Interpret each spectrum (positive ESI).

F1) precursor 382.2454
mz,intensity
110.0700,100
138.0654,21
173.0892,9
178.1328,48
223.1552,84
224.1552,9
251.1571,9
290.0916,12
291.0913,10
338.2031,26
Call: Ion C18H32N5O4+, likely [M+H]+ of C18H31N5O4; structure open. Class: Polypeptides. This scan alone may not settle the call. It comes off at 2.0 min.
Peak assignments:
- 223.1552 = C11H19N4O+
- 178.1328 = C10H16N3+
- 138.0654 = C6H8N3O+
Ranked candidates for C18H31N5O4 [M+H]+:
- CCC(C)C(NC(=O)C(NC(=O)C(N)Cc1cnc[nH]1)C(C)CC)C(=O)O 0.06
- CC(C)CC(NC(=O)C(CC(C)C)NC(=O)C(N)Cc1cnc[nH]1)C(=O)O 0.05
- CCC(C)C(NC(=O)C(N)Cc1cnc[nH]1)C(=O)NC(CC(C)C)C(=O)O 0.04
- CCC(C)C(NC(=O)C(CC(C)C)NC(=O)C(N)Cc1cnc[nH]1)C(=O)O 0.03
- other 0.82

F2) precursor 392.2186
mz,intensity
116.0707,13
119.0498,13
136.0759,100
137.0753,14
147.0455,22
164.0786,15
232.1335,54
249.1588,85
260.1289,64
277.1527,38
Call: Ion C20H30N3O5+, likely [M+H]+ of C20H29N3O5; structure open. This scan alone may not settle the call. It comes off at 2.1 min.
Peak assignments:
- 260.1289 = C15H18NO3+
- 249.1588 = C14H21N2O2+
- 232.1335 = C14H18NO2+
- 136.0759 = C8H10NO+
- 119.0498 = C8H7O+
- 116.0707 = C5H10NO2+
Ranked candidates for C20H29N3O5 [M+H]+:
- Leu-Tyr-Pro, CC(C)CC(N)C(=O)NC(Cc1ccc(O)cc1)C(=O)N1CCCC1C(=O)O 0.06
- Ile-Tyr-Pro, CCC(C)C(N)C(=O)NC(Cc1ccc(O)cc1)C(=O)N1CCCC1C(=O)O 0.04
- Tyr-Ile-Pro, CCC(C)C(NC(=O)C(N)Cc1ccc(O)cc1)C(=O)N1CCCC1C(=O)O 0.03
- Tyr-Leu-Pro, CC(C)CC(NC(=O)C(N)Cc1ccc(O)cc1)C(=O)N1CCCC1C(=O)O 0.03
- NCCCCCC(=O)NC(Cc1ccc(O)cc1)C(=O)N1CCCC1C(=O)O (in silico) 0.03
- other 0.81

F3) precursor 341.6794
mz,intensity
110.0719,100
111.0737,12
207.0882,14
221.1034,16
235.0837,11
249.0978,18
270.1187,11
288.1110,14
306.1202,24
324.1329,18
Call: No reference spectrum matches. No confident formula. It comes off at 2.2 min.

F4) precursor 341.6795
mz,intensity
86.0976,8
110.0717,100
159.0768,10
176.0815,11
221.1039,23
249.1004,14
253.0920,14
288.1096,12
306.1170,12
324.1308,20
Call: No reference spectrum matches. No confident formula. Low-mass fragments fit 110.0717 C5H8N3+. Often a marker: 110.0717 (histidine immonium); isomers are possible. It comes off at 2.2 min.

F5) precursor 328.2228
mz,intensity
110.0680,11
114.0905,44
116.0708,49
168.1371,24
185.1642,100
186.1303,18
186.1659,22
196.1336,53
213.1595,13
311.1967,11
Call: Ion C16H30N3O4+, likely [M+H]+ of C16H29N3O4; structure open. It comes off at 2.2 min.
Peak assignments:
- 311.1967 = C16H27N2O4+ (loss of NH3)
- 213.1595 = C11H21N2O2+
- 196.1336 = C11H18NO2+
- 185.1642 = C10H21N2O+
- 116.0708 = C5H10NO2+
- 114.0905 = C6H12NO+
Ranked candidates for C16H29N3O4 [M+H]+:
- Ile-Val-Pro, CCC(C)C(N)C(=O)NC(C(=O)N1CCCC1C(=O)O)C(C)C 0.18
- Val-Ile-Pro, CCC(C)C(NC(=O)C(N)C(C)C)C(=O)N1CCCC1C(=O)O 0.08
- Leu-Val-Pro, CC(C)CC(N)C(=O)NC(C(=O)N1CCCC1C(=O)O)C(C)C 0.08
- Val-Leu-Pro, CC(C)CC(NC(=O)C(N)C(C)C)C(=O)N1CCCC1C(=O)O 0.07
- other 0.59

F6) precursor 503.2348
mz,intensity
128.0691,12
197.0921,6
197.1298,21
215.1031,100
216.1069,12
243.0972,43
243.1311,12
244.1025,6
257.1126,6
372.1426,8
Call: Ion C21H35N4O10+, likely [M+H]+ of C21H34N4O10; structure open. It comes off at 2.2 min.
Peak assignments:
- 257.1126 = C11H17N2O5+
- 243.0972 = C10H15N2O5+
- 215.1031 = C9H15N2O4+
- 197.0921 = C9H13N2O3+

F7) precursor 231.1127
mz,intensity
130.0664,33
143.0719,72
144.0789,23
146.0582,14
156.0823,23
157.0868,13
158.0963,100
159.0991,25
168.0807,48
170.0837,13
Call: Likely Tetrahydroharman-3-carboxylic acid, CC1NC(C(=O)O)Cc2c1[nH]c1ccccc21 (C13H14N2O2, [M+H]+). Class: Harmala alkaloids. This scan alone may not settle the call. It comes off at 2.2 min.
Peak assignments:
- 168.0807 = C12H10N+ (loss of CH5NO2)
- 158.0963 = C11H12N+ (loss of C2H3NO2)
- 143.0719 = C10H9N+•
Ranked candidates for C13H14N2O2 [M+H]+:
- Tetrahydroharman-3-carboxylic acid, CC1NC(C(=O)O)Cc2c1[nH]c1ccccc21 0.80
- other 0.20

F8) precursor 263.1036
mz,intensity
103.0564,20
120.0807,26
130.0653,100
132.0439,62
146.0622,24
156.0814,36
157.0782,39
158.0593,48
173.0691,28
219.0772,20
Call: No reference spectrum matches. No confident formula. Low-mass fragments fit 132.0439 C8H6NO+, 130.0653 C9H8N+, 120.0807 C8H10N+. Often a marker: 130.0653 (indole methylene), 120.0807 (phenylalanine immonium); isomers are possible. It comes off at 2.3 min.

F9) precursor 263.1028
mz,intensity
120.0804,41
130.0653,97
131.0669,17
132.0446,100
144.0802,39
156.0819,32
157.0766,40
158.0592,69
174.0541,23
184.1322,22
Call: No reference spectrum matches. No confident formula. Low-mass fragments fit 144.0802 C10H10N+, 130.0653 C9H8N+, 120.0804 C8H10N+. Often a marker: 130.0653 (indole methylene), 120.0804 (phenylalanine immonium); isomers are possible. It comes off at 2.3 min.

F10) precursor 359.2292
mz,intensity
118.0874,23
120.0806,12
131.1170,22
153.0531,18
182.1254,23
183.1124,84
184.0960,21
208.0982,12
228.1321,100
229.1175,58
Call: Ion C16H31N4O5+, likely [M+H]+ of C16H30N4O5; structure open. This scan alone may not settle the call. It comes off at 2.4 min.
Peak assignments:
- 229.1175 = C10H17N2O4+
- 184.0960 = C9H14NO3+
- 183.1124 = C9H15N2O2+
- 153.0531 = C6H7N3O2+•
- 131.1170 = C6H15N2O+
- 120.0806 = C8H10N+
Ranked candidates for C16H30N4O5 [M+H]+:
- Ile-Gln-Val, CCC(C)C(N)C(=O)NC(CCC(N)=O)C(=O)NC(C(=O)O)C(C)C 0.17
- Leu-Gln-Val, CC(C)CC(N)C(=O)NC(CCC(N)=O)C(=O)NC(C(=O)O)C(C)C 0.08
- other 0.75

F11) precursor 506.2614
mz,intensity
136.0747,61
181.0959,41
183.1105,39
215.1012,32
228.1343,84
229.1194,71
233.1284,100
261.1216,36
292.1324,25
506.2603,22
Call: Tentative composition C24H36N5O7+. This scan alone may not settle the call. It comes off at 2.4 min.
Peak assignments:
- 506.2603 = C24H36N5O7+ precursor
- 261.1216 = C12H15N5O2+•
- 233.1284 = C13H17N2O2+
- 228.1343 = C10H18N3O3+
- 215.1012 = C7H13N5O3+•
- 183.1105 = C7H13N5O+•
- 181.0959 = C7H11N5O+•
- 136.0747 = C8H10NO+
Ranked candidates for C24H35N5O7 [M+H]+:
- CC(C)C(NC(=O)C(CCC(N)=O)NC(=O)C(Cc1ccc(O)cc1)NC(=O)C1CCCN1)C(=O)O (in silico) 0.12
- other 0.88

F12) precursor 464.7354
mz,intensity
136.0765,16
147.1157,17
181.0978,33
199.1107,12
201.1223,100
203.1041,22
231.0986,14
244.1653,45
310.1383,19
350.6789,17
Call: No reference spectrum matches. No confident formula. It comes off at 2.5 min.

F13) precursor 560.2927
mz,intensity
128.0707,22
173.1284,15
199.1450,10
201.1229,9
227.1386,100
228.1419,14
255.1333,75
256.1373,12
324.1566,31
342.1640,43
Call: Ion C24H42N5O10+, likely [M+H]+ of C24H41N5O10; structure open. It comes off at 2.6 min.
Peak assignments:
- 324.1566 = C17H24O6+•
- 255.1333 = C12H19N2O4+
- 227.1386 = C11H19N2O3+
- 201.1229 = C9H17N2O3+
- 173.1284 = C8H17N2O2+
- 128.0707 = C6H10NO2+

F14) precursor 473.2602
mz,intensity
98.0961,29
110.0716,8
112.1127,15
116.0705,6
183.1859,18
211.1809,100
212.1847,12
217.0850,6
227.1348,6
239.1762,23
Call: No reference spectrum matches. No confident formula. Low-mass fragments fit 116.0705 C5H10NO2+, 110.0716 C5H8N3+, 98.0961 C6H12N+. It comes off at 2.6 min.

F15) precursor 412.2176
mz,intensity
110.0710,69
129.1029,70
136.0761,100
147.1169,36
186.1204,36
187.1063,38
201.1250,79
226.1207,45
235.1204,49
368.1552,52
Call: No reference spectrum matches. No confident formula. Low-mass fragments fit 147.1169 C11H15+, 136.0761 C8H10NO+, 110.0710 C5H8N3+. Often a marker: 136.0761 (tyrosine immonium), 110.0710 (histidine immonium); isomers are possible. It comes off at 2.7 min.

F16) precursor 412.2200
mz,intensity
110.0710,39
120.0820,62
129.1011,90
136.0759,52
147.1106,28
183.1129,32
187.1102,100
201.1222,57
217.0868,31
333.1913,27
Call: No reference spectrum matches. No confident formula. Low-mass fragments fit 136.0759 C8H10NO+, 110.0710 C5H8N3+. Often a marker: 136.0759 (tyrosine immonium), 110.0710 (histidine immonium); isomers are possible. It comes off at 2.7 min.

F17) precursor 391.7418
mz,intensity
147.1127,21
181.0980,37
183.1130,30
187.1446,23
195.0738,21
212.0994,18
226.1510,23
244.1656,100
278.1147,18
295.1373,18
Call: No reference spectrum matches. No confident formula. Low-mass fragments fit 147.1127 C6H15N2O2+. It comes off at 2.8 min.

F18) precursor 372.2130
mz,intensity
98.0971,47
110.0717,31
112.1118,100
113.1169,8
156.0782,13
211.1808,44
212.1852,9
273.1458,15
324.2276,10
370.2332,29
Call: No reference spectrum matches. No confident formula. Low-mass fragments fit 112.1118 C7H14N+, 110.0717 C5H8N3+. Often a marker: 110.0717 (histidine immonium); isomers are possible. It comes off at 2.8 min.

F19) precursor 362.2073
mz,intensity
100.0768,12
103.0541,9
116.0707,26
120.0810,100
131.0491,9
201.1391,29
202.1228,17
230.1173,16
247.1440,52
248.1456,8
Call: Tentatively Val-Phe-Pro, CC(C)C(N)C(=O)NC(Cc1ccccc1)C(=O)N1CCCC1C(=O)O or a related isomer (C19H27N3O4, [M+H]+). It comes off at 2.9 min.
Peak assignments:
- 247.1440 = C14H19N2O2+
- 230.1173 = C14H16NO2+
- 202.1228 = C13H16NO+
- 201.1391 = C13H17N2+
- 131.0491 = C9H7O+
- 120.0810 = C8H10N+
- 116.0707 = C5H10NO2+
- 103.0541 = C8H7+
Ranked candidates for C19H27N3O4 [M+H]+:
- Val-Phe-Pro, CC(C)C(N)C(=O)NC(Cc1ccccc1)C(=O)N1CCCC1C(=O)O 0.07
- Phe-Val-Pro, CC(C)C(NC(=O)C(N)Cc1ccccc1)C(=O)N1CCCC1C(=O)O 0.05
- other 0.88

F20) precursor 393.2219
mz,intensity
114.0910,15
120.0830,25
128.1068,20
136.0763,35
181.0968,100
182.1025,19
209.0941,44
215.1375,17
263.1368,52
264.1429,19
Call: Tentative composition C17H33N2O8+. This scan alone may not settle the call. It comes off at 2.9 min.

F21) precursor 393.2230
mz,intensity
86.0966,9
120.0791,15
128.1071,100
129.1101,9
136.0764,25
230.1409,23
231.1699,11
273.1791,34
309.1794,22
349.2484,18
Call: Tentative composition C17H33N2O8+. It comes off at 3.0 min.
Peak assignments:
- 231.1699 = C11H23N2O3+
- 230.1409 = C14H18N2O+•
- 136.0764 = C8H10NO+
- 128.1071 = C7H14NO+
- 86.0966 = C5H12N+

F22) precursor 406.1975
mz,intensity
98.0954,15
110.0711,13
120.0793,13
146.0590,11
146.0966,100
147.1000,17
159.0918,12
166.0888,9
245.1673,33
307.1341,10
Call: Tentative composition C20H28N3O6+. This scan alone may not settle the call. It comes off at 3.2 min.
Peak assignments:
- 159.0918 = C10H11N2+
- 146.0966 = C10H12N+
- 146.0590 = C9H8NO+
- 110.0711 = C5H8N3+
- 98.0954 = C6H12N+
Ranked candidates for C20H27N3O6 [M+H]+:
- Febarbamate, CCCCOCC(CN1C(=O)NC(=O)C(CC)(c2ccccc2)C1=O)OC(N)=O 0.30
- other 0.70

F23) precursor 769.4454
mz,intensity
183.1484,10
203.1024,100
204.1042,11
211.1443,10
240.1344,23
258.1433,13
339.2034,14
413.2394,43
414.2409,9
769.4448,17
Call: Tentative composition C35H61N8O11+. It comes off at 3.2 min.
Peak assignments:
- 769.4448 = C35H61N8O11+ precursor
- 258.1433 = C9H18N6O3+•
- 240.1344 = C11H18N3O3+
- 211.1443 = C11H19N2O2+
- 203.1024 = C8H15N2O4+
- 183.1484 = C10H19N2O+

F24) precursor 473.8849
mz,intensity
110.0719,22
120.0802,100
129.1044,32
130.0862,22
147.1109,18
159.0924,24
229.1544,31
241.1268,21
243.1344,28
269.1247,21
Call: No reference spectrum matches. No confident formula. Low-mass fragments fit 130.0862 C6H12NO2+, 120.0802 C8H10N+. Often a marker: 120.0802 (phenylalanine immonium); isomers are possible. It comes off at 3.2 min.

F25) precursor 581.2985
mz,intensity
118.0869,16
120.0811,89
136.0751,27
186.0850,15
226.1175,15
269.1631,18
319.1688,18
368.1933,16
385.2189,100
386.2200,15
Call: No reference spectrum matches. No confident formula. Low-mass fragments fit 136.0751 C8H10NO+, 120.0811 C8H10N+. Often a marker: 136.0751 (tyrosine immonium), 120.0811 (phenylalanine immonium); isomers are possible. It comes off at 3.3 min.

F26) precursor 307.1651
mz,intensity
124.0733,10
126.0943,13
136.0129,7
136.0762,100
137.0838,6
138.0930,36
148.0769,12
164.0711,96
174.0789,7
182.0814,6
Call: Tentative composition C16H23N2O4+. Another ion of the same compound would help confirm this. It comes off at 3.4 min.
Peak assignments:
- 182.0814 = C9H12NO3+
- 164.0711 = C9H10NO2+
- 136.0762 = C8H10NO+

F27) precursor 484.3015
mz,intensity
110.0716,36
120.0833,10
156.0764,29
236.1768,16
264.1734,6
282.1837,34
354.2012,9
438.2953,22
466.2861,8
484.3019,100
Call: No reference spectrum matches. No confident formula. Mass differences fit CH2O2 to 438.2953. Low-mass fragments fit 156.0764 C6H10N3O2+, 110.0716 C5H8N3+. Often a marker: 110.0716 (histidine immonium); isomers are possible. It comes off at 3.5 min.

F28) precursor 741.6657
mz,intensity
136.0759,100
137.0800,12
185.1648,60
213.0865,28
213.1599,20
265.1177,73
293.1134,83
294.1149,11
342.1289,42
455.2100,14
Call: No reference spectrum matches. No confident formula. Low-mass fragments fit 136.0759 C8H10NO+. Often a marker: 136.0759 (tyrosine immonium); isomers are possible. It comes off at 3.5 min.

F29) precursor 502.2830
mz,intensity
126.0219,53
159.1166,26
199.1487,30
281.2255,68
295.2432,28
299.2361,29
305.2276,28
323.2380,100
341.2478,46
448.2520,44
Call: Ion C25H44NO7S+, likely [M+H]+ of C25H43NO7S; structure open. It comes off at 3.7 min.

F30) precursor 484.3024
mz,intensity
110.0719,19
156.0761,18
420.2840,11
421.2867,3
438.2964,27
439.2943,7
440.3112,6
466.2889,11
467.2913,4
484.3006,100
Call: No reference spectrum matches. No confident formula. Mass differences fit CH2O2 to 438.2964. Low-mass fragments fit 156.0761 C6H10N3O2+. It comes off at 3.8 min.

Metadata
Organism or sample type: Mus musculus
Acquired on: impact
Study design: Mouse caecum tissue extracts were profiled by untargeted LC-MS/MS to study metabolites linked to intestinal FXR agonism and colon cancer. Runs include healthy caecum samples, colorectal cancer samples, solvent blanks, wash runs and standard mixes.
Sample metadata: method: C18 RP-UHPLC, Bruker Maxis Impact, positive ESI; health: healthy; extract: methanol-water (1:1); material: caecum tissue
Dataset: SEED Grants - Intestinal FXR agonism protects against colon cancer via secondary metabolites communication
Keywords: SEED Grants, Mouse, GNPS, Metabolomics
